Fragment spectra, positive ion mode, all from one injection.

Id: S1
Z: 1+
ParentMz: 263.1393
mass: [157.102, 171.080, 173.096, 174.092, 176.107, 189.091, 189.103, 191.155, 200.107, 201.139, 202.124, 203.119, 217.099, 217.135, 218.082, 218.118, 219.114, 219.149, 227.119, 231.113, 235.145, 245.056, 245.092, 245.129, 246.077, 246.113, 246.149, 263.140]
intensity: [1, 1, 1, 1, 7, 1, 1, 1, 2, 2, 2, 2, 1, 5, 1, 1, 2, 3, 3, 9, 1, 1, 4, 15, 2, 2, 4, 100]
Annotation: Tentative composition C14H19N2O3+. Observed at 2.8 min.
Annotated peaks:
  263.140 = C14H19N2O3+ (precursor)
  246.113 = C14H16NO3+ loss of NH3
  245.129 = C14H17N2O2+ loss of H2O
  235.145 = C13H19N2O2+ loss of CO
  231.113 = C13H15N2O2+ loss of CH4O
  219.149 = C13H19N2O+ loss of CO2
  218.118 = C13H16NO2+ loss of CH3NO
  218.082 = C12H12NO3+ loss of C2H7N
  202.124 = C13H16NO+ loss of CH3NO2
  201.139 = C13H17N2+ loss of CH2O3
  200.107 = C13H14NO+ loss of CH5NO2
  191.155 = C12H19N2+ loss of C2O3
  189.103 = C11H13N2O+ loss of C3H6O2
  189.091 = C12H13O2+ loss of C2H6N2O
  176.107 = C11H14NO+ loss of C3H5NO2
  174.092 = C11H12NO+ loss of C3H7NO2
  173.096 = C12H13O+ loss of C2H6N2O2
  171.080 = C12H11O+ loss of C2H8N2O2
  157.102 = C12H13+

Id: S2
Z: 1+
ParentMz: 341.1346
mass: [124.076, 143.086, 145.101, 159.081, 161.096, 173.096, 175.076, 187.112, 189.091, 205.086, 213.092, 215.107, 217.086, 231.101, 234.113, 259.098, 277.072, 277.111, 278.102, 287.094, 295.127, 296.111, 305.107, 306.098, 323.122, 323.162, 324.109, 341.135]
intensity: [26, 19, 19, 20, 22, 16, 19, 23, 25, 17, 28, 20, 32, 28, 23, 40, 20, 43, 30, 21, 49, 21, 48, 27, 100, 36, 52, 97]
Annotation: Ion formula C15H21N2O7+; adduct and structure open. Observed at 2.8 min.
Annotated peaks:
  341.135 = C15H21N2O7+ (precursor)
  306.098 = C15H16NO6+ loss of H2O + NH3
  278.102 = C14H16NO5+ loss of CH5NO2
  234.113 = C13H16NO3+
  231.101 = C14H15O3+
  217.086 = C13H13O3+
  215.107 = C14H15O2+
  213.092 = C14H13O2+
  205.086 = C12H13O3+
  189.091 = C12H13O2+
  187.112 = C13H15O+
  175.076 = C11H11O2+
  173.096 = C12H13O+
  161.096 = C11H13O+
  159.081 = C11H11O+
  145.101 = C11H13+
  143.086 = C11H11+
  124.076 = C7H10NO+

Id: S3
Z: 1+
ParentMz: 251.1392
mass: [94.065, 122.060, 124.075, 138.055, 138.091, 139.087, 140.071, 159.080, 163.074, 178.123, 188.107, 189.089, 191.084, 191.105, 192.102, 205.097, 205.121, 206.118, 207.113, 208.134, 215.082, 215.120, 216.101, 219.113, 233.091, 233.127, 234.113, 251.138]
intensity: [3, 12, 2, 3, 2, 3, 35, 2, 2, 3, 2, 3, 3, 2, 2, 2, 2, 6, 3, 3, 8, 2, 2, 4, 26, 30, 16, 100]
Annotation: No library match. Formula: undetermined. Precursor loses NH3 to 234.113, CH4O to 219.113, CH3NO to 206.118. By mass alone: 159.080 C11H11O+, 140.071 C7H10NO2+, 139.087 C7H11N2O+, 138.055 C7H8NO2+, 122.060 C7H8NO+, 94.065 C6H8N+. Observed at 2.8 min.

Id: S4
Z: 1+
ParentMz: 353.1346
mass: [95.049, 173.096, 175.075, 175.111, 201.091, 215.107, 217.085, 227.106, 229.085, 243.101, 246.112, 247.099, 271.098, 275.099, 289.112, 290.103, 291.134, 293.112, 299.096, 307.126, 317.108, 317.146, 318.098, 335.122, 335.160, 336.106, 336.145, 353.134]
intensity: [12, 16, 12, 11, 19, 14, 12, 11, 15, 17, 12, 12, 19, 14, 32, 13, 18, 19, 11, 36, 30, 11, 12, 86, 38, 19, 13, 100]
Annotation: Tentative composition C16H21N2O7+. Observed at 2.9 min.

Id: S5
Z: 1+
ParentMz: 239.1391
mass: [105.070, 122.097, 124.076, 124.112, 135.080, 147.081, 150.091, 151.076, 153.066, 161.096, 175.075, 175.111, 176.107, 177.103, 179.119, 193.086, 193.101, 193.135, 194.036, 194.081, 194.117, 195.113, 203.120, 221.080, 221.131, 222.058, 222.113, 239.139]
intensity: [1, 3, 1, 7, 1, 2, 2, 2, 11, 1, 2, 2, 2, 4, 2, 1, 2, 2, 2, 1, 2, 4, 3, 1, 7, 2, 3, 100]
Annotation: Ion C12H19N2O3+, likely [M+H]+ of C12H18N2O3; structure open. Observed at 2.9 min.
Annotated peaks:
  239.139 = C12H19N2O3+ (precursor)
  222.113 = C12H16NO3+ loss of NH3
  195.113 = C10H15N2O2+ loss of C2H4O
  194.081 = C10H12NO3+ loss of C2H7N
  193.086 = C11H13O3+ loss of CH6N2
  177.103 = C10H13N2O+ loss of C2H6O2
  176.107 = C11H14NO+ loss of CH5NO2
  175.075 = C11H11O2+ loss of CH8N2O
  161.096 = C11H13O+ loss of CH6N2O2
  153.066 = C7H9N2O2+ loss of C5H10O
  151.076 = C9H11O2+ loss of C3H8N2O
  150.091 = C9H12NO+ loss of C3H7NO2
  147.081 = C10H11O+ loss of C2H8N2O2
  135.080 = C9H11O+
  124.112 = C8H14N+
  124.076 = C7H10NO+
  122.097 = C8H12N+
  105.070 = C8H9+

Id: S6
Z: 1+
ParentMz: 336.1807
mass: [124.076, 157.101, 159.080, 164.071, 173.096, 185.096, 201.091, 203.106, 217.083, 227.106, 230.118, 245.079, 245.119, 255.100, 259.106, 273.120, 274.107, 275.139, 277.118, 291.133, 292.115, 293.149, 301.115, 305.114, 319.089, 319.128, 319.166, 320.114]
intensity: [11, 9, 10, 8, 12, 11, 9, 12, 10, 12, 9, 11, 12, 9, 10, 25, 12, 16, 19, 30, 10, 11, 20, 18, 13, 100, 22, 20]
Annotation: Tentative composition C18H26NO5+. A better scan would help confirm this. Much of the strong signal is not assigned to this ion. Observed at 2.9 min.

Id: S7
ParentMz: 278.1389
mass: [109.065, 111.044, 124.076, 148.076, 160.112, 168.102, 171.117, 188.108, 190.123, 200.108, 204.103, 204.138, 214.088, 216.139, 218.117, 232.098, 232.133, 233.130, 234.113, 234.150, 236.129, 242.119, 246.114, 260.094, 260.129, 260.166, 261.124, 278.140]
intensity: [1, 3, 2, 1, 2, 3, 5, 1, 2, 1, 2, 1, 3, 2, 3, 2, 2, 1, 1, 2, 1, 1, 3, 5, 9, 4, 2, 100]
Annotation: Tentative composition C15H20NO4+. Observed at 2.9 min.
Annotated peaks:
  278.140 = C15H20NO4+ (precursor)
  260.129 = C15H18NO3+ loss of H2O
  246.114 = C14H16NO3+ loss of CH4O
  236.129 = C13H18NO3+ loss of C2H2O
  234.150 = C14H20NO2+ loss of CO2
  234.113 = C13H16NO3+ loss of C2H4O
  232.133 = C14H18NO2+ loss of CH2O2
  218.117 = C13H16NO2+ loss of C2H4O2
  216.139 = C14H18NO+ loss of CH2O3
  204.138 = C13H18NO+ loss of C2H2O3
  204.103 = C12H14NO2+ loss of C3H6O2
  200.108 = C13H14NO+ loss of C2H6O3
  190.123 = C12H16NO+ loss of C3H4O3
  188.108 = C12H14NO+ loss of C3H6O3
  171.117 = C13H15+
  168.102 = C9H14NO2+
  160.112 = C11H14N+
  148.076 = C9H10NO+
  124.076 = C7H10NO+
  111.044 = C6H7O2+
  109.065 = C7H9O+

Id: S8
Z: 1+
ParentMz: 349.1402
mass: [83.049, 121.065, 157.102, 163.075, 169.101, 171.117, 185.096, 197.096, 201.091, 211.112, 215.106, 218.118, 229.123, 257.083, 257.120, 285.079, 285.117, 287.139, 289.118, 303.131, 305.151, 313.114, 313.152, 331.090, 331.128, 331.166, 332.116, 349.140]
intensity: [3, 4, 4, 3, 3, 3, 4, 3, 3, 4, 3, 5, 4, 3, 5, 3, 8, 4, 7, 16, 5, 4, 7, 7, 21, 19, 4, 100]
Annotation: Tentative composition C17H21N2O6+. A better scan would help confirm this. Observed at 2.9 min.

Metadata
Source given for the study: environmental samples
Mass spectrometer: Q Exactive
Preparation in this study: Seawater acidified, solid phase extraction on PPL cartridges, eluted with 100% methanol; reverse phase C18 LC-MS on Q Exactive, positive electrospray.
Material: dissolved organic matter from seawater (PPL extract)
Extract: solid phase extraction (PPL), methanol
Method: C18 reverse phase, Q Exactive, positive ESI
Study: Lab ETNP 2017 and 2018
